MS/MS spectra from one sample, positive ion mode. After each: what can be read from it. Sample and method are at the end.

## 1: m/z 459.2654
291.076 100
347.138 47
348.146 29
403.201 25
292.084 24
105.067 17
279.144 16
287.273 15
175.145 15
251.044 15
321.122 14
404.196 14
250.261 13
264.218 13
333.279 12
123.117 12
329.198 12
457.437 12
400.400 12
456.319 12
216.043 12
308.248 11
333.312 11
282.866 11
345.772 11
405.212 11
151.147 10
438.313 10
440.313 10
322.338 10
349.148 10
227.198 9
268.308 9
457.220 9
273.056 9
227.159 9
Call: Losses from the precursor: C4H8 to 403.201. Fragments with one fitting formula: 123.117 C9H15+. No confident formula. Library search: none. Retention 9.1 min.

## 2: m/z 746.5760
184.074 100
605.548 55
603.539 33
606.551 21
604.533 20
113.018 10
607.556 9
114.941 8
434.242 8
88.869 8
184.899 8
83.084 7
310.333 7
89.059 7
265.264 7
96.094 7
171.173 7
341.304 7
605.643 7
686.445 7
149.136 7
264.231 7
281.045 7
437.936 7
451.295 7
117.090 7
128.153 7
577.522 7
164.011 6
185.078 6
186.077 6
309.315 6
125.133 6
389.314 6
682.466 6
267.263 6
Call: Probably PE 36:1, C41H80NO8P, as [M+H]+. Retention 9.2 min.
Peak assignments: 83.084 = C6H11+; 117.090 = C6H13O2+; 125.133 = C9H17+; 164.011 = C4H7NO4P+; 184.074 = C5H15NO4P+; 264.231 = C17H30NO+; 309.315 = C21H41O+; 341.304 = C21H41O3+; 603.539 = C39H71O4+ loss of C2H10NO4P; 604.533 = C38H70NO4+ loss of C3H11O4P; 605.548 = C39H73O4+ loss of C2H8NO4P

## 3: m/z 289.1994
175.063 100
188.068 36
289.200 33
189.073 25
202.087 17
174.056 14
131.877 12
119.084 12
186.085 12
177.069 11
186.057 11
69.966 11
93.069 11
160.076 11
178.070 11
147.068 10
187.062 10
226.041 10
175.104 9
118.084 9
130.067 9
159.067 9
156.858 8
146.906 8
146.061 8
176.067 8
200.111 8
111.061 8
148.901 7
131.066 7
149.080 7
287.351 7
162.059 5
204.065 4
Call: Ion formula probably C18H26NO2+. What was isolated is the M+1 isotope of that ion. Retention 9.2 min.

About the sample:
Species named by the depositors: Homo sapiens
Mass spectrometer: maXis
Preparation in this study: Isolates cultured in artificial sputum medium in multiwell plates, extracted and analysed by LC-MS/MS on a maXis qTOF.
Material: culture
Medium: artificial sputum medium
Data set: CF Strains ASM Media
Keywords: Cystic Fibrosis, isolates, pathogen
MassIVE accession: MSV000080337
